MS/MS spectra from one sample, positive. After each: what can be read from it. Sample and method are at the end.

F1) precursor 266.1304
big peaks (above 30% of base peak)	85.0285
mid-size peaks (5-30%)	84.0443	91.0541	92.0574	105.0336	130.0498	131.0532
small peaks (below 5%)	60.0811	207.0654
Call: Low-mass fragments fit 91.0541 C7H7+, 84.0443 C4H6NO+. Tentative formulas, best first: C14H21NO2P+ 0.18.

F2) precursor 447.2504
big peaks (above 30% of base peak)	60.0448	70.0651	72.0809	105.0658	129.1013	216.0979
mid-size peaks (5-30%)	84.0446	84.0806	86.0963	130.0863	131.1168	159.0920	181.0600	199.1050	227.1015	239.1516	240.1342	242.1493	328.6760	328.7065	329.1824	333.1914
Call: Low-mass fragments fit 159.0920 C10H11N2+, 130.0863 C6H12NO2+, 105.0658 C3H9N2O2+, 86.0963 C5H12N+, 84.0806 C5H10N+, 84.0446 C4H6NO+, 72.0809 C4H10N+, 70.0651 C4H8N+, 60.0448 C2H6NO+. Often a marker: 159.0920 (tryptophan immonium), 86.0963 (leucine or isoleucine immonium), 84.0806 (lysine or pipecolate immonium); isomers are possible.

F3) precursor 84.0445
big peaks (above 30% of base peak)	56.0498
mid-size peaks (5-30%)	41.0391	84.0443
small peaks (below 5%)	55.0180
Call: Ion formula probably C4H6NO+. Possibly formed in the source.
Peaks:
  41.0391 C3H5+
  55.0180 C3H3O+
  56.0498 C3H6N+
  84.0443 precursor

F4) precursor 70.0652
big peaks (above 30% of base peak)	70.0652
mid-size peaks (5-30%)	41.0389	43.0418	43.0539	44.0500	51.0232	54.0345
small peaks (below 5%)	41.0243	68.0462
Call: Ion C4H8N+, likely [M+H]+ of C4H7N; structure open.
Peaks:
  41.0389 C3H5+
  43.0539 C3H7+
  44.0500 C2H6N+
  54.0345 C3H4N+
  70.0652 precursor
Candidates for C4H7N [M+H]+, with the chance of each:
  Isobutyronitrile, CC(C)C#N: 0.14
  Butyronitrile, CCCC#N: 0.06
  none of these: 0.80

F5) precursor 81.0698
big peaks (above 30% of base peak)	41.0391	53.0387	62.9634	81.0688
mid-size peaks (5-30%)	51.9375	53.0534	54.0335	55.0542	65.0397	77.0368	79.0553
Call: The ion at 41.0391 would be the monomer if this is a proton-bound dimer. Mass differences fit C2H4 to 53.0387. Low-mass fragments fit 55.0542 C4H7+, 53.0387 C4H5+, 41.0391 C3H5+.

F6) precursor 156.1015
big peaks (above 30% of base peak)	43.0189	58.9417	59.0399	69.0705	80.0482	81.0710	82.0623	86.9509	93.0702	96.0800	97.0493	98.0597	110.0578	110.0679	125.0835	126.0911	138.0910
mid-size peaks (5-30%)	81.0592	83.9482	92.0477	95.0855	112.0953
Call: Ion formula probably C8H14NO2+. Much of the strong signal is not assigned to this ion.

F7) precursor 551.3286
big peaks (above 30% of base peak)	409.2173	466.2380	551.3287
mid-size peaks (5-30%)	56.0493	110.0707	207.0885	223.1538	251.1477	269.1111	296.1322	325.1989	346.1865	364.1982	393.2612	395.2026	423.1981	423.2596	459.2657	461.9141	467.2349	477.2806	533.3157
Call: Low-mass fragments fit 110.0707 C5H8N3+, 56.0493 C3H6N+. Tentative formulas, best first: C24H47N4O10+ 0.12.

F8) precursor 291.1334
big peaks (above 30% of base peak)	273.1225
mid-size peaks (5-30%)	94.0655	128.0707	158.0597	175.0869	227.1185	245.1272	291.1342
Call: Ion C15H19N2O4+, likely [M+H]+ of C15H18N2O4; structure open.
Peaks:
  94.0655 C6H8N+
  128.0707 C6H10NO2+
  158.0597 C10H8NO+
  175.0869 C10H11N2O+
  227.1185 C14H15N2O+
  245.1272 C14H17N2O2+
  273.1225 C15H17N2O3+
  291.1342 precursor

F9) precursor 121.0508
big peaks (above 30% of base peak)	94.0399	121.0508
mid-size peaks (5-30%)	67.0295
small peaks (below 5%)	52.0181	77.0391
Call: Likely Purine, c1ncc2nc[nH]c2n1 (C5H4N4, [M+H]+).
Peaks:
  52.0181 C3H2N+
  67.0295 C3H3N2+
  94.0399 C4H4N3+
  121.0508 precursor
Candidates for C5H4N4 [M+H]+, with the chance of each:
  Purine, c1ncc2nc[nH]c2n1: 0.85
  none of these: 0.15

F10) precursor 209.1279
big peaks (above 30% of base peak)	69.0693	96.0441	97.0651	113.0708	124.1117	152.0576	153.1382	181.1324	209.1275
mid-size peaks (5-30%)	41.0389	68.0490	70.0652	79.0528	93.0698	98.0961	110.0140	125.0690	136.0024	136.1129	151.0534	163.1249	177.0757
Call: Ion formula probably C11H17N2O2+.
Peaks:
  41.0389 C3H5+
  68.0490 C4H6N+
  69.0693 C5H9+
  70.0652 C4H8N+
  93.0698 C7H9+
  96.0441 C5H6NO+
  97.0651 C6H9O+
  98.0961 C6H12N+
  113.0708 C5H9N2O+
  124.1117 C8H14N+
  152.0576 C7H8N2O2+•
  153.1382 C9H17N2+
  181.1324 C10H17N2O+
  209.1275 precursor

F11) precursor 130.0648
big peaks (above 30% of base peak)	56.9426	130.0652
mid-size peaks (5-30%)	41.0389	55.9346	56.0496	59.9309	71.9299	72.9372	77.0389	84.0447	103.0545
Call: The ion is C9H8N+. Much of the strong signal is not assigned to this ion.

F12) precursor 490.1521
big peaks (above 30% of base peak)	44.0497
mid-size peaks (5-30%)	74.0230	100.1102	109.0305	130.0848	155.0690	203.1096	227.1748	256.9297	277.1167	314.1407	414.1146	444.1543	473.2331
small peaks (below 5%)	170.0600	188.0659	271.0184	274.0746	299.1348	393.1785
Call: Low-mass fragments fit 74.0230 C2H4NO2+, 44.0497 C2H6N+.

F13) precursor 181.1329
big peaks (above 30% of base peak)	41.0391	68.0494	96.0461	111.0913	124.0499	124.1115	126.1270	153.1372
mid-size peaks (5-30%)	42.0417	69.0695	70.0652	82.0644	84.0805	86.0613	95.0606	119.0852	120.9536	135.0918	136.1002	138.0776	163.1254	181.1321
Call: Ion formula probably C10H17N2O+. This spectrum alone may not be enough to confirm it.
Peaks:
  41.0391 C3H5+
  68.0494 C4H6N+
  69.0695 C5H9+
  70.0652 C4H8N+
  82.0644 C5H8N+
  84.0805 C5H10N+
  95.0606 C5H7N2+
  111.0913 C6H11N2+
  119.0852 C9H11+
  124.1115 C8H14N+
  126.1270 C8H16N+
  135.0918 C8H11N2+
  136.1002 C8H12N2+•
  138.0776 C7H10N2O+•
  181.1321 precursor

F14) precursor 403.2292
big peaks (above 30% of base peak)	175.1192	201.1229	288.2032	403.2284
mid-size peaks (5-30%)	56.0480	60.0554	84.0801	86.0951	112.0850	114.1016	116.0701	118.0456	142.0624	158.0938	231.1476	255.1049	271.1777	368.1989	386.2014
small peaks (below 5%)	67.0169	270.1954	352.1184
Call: Tentatively Asp-Ile-Arg, CCC(C)C(NC(=O)C(N)CC(=O)O)C(=O)NC(CCCN=C(N)N)C(=O)O or a related isomer (C16H30N6O6, [M+H]+).
Peaks:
  67.0169 C4H3O+
  84.0801 C5H10N+
  114.1016 C5H12N3+
  116.0701 C5H10NO2+
  175.1192 C6H15N4O2+
  201.1229 C9H17N2O3+
  288.2032 C12H26N5O3+
  403.2284 precursor
Candidates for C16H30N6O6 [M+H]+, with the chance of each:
  aspartylleucylarginine, CC(C)CC(NC(=O)C(N)CC(=O)O)C(=O)NC(CCCN=C(N)N)C(=O)O: 0.18
  Asp-Ile-Arg, CCC(C)C(NC(=O)C(N)CC(=O)O)C(=O)NC(CCCN=C(N)N)C(=O)O: 0.08
  none of these: 0.74

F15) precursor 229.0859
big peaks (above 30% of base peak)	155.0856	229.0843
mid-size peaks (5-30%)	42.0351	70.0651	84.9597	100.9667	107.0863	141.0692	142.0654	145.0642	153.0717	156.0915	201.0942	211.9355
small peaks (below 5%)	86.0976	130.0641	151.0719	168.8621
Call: Mass differences fit C2H2O3 to 155.0856. Low-mass fragments fit 155.0856 C12H11+, 145.0642 C10H9O+, 141.0692 C11H9+, 70.0651 C4H8N+. Often a marker: 70.0651 (proline immonium); isomers are possible.

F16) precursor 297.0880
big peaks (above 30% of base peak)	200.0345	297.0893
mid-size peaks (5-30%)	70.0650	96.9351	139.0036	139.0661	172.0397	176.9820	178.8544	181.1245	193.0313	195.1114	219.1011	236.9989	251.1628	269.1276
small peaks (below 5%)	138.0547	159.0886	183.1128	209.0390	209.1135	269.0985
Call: Low-mass fragments fit 138.0547 C7H8NO2+, 70.0650 C4H8N+. Often a marker: 70.0650 (proline immonium); isomers are possible.

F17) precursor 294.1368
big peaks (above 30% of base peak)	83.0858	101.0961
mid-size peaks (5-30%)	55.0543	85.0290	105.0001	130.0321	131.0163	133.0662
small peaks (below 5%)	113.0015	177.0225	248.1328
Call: Ion C12H24NO5S+, likely [M+H]+ of C12H23NO5S; structure open.
Peaks:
  55.0543 C4H7+
  83.0858 C6H11+
  85.0290 C4H5O2+
  101.0961 C6H13O+
  105.0001 C3H5O2S+
  130.0321 C5H8NOS+
  131.0163 C5H7O2S+
Candidates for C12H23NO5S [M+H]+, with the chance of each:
  NC(CSCCC(=O)OCCCCCCO)C(=O)O (in silico): 0.18
  none of these: 0.82

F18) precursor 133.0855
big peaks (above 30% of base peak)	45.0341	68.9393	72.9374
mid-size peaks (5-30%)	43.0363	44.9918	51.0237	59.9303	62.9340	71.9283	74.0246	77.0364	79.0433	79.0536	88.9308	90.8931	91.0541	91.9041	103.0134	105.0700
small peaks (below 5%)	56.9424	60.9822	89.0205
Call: Ion C6H13O3+, likely [M+H]+ of C6H12O3; structure open.
Peaks:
  45.0341 C2H5O+
  51.0237 C4H3+
  79.0536 C6H7+
Candidates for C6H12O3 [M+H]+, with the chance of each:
  Paraldehyde, CC1OC(C)OC(C)O1: 0.37
  none of these: 0.63

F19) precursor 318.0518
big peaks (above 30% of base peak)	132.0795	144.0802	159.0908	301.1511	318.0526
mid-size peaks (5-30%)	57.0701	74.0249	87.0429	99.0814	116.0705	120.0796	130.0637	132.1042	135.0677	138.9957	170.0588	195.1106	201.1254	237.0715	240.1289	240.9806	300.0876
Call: Low-mass fragments fit 144.0802 C10H10N+, 116.0705 C5H10NO2+, 57.0701 C4H9+.

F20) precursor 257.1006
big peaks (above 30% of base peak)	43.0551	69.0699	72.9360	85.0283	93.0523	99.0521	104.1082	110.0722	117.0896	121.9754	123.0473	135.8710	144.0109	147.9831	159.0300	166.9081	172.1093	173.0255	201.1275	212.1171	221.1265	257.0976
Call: Low-mass fragments fit 85.0283 C4H5O2+, 69.0699 C5H9+.

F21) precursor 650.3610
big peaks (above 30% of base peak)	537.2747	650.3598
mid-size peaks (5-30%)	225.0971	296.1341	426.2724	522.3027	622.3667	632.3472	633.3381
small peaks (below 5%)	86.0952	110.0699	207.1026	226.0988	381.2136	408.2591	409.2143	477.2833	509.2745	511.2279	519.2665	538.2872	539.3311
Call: Ion formula probably C29H48N9O8+. Class: Carboxylic acids and derivatives.
Peaks:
  409.2143 C13H29N8O7+
  426.2724 C21H32N9O+
  519.2665 C23H35N8O6+
  522.3027 C24H40N7O6+
  622.3667 C28H48N9O7+
  650.3598 precursor

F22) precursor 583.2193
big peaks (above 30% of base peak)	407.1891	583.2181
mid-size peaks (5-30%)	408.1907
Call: Tentative formulas, best first: C27H36N4NaO7S+ 0.11.

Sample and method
Species: Homo sapiens
Mass spectrometer: 6545 Q-TOF LC/MS
Study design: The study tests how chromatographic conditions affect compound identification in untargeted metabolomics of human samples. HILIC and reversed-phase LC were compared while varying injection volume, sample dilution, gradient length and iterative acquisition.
Dose: 20 uL injection
Title: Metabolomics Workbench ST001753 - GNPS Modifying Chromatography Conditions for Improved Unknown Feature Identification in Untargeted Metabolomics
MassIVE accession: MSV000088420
